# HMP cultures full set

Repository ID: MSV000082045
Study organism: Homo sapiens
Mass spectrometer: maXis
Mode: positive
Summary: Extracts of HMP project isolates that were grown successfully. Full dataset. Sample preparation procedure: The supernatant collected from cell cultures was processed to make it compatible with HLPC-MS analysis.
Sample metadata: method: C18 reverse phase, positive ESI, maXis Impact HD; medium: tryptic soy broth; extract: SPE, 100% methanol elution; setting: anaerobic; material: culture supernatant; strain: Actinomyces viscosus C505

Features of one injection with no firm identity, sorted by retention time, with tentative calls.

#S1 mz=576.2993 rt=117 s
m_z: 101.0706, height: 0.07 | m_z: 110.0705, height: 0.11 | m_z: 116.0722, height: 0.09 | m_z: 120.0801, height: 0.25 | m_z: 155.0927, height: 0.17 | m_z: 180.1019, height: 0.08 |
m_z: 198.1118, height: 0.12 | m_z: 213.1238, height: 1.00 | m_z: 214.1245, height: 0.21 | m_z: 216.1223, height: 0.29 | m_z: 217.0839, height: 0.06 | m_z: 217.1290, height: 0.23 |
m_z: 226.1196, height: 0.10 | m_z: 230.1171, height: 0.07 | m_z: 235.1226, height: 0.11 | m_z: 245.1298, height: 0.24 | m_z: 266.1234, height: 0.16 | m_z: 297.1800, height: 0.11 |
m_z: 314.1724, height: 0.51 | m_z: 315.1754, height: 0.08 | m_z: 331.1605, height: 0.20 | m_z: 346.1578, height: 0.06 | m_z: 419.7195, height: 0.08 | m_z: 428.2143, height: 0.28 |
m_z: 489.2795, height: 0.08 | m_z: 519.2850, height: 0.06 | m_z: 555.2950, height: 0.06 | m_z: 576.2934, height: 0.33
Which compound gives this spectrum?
Tentative composition C28H42N5O8+. A better scan would help confirm this. Confidence 0.63.
Peak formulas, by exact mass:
- m/z 519.2850 C26H39N4O7+ (C2H3NO lost)
- m/z 428.2143 C18H30N5O7+
- m/z 331.1605 C13H23N4O6+
- m/z 314.1724 C14H24N3O5+
- m/z 297.1800 C15H25N2O4+
- m/z 245.1298 C14H17N2O2+
- m/z 235.1226 C16H15N2+
- m/z 230.1171 C14H16NO2+
- m/z 226.1196 C10H16N3O3+
- m/z 217.1290 C8H17N4O3+
- m/z 216.1223 C10H18NO4+
- m/z 213.1238 C10H17N2O3+
- m/z 198.1118 C10H16NO3+
- m/z 180.1019 C10H14NO2+
- m/z 155.0927 C6H11N4O+
- m/z 120.0801 C8H10N+
- m/z 110.0705 C5H8N3+
- m/z 101.0706 C4H9N2O+

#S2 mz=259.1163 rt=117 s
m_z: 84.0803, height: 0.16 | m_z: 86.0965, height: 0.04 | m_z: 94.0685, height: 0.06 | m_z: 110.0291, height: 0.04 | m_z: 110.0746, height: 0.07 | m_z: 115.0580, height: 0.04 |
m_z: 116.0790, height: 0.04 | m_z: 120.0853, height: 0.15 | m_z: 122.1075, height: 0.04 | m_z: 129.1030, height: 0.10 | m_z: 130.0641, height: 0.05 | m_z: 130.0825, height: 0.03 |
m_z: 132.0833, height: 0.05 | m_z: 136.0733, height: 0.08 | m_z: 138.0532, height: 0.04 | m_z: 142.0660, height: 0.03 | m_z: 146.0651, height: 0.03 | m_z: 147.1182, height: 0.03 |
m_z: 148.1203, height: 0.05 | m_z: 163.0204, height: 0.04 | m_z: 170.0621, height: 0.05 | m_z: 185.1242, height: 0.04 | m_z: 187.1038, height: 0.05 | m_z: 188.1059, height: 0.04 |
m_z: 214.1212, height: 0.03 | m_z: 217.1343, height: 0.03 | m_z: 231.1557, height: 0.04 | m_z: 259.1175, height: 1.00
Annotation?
Tentative composition C11H16N4NaO2+.

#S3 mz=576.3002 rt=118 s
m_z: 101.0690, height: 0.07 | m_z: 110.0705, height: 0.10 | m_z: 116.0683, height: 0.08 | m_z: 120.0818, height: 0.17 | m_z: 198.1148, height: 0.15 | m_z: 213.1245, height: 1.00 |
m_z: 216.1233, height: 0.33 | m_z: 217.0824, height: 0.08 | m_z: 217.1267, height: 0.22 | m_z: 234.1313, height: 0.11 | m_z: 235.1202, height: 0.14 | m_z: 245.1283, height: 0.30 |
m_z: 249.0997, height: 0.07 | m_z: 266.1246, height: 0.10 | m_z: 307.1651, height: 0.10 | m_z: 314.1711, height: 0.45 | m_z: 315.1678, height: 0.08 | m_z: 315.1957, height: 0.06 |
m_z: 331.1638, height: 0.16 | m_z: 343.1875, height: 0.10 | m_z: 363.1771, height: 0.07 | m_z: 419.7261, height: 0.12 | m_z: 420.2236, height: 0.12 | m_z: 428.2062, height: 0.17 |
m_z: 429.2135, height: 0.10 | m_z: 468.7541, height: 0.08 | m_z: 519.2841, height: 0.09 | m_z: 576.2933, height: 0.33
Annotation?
Tentative composition C28H42N5O8+. A better scan would help confirm this. Confidence 0.65.
Peak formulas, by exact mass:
- m/z 519.2841 C26H39N4O7+ (C2H3NO lost)
- m/z 429.2135 C22H29N4O5+
- m/z 420.2236 C20H30N5O5+
- m/z 363.1771 C15H27N2O8+
- m/z 343.1875 C16H27N2O6+
- m/z 315.1957 C20H27O3+
- m/z 315.1678 C13H23N4O5+
- m/z 314.1711 C14H24N3O5+
- m/z 307.1651 C16H23N2O4+
- m/z 245.1283 C14H17N2O2+
- m/z 235.1202 C11H15N4O2+
- m/z 217.0824 C8H13N2O5+
- m/z 213.1245 C10H17N2O3+
- m/z 198.1148 C13H14N2+•
- m/z 120.0818 C8H10N+
- m/z 110.0705 C5H8N3+
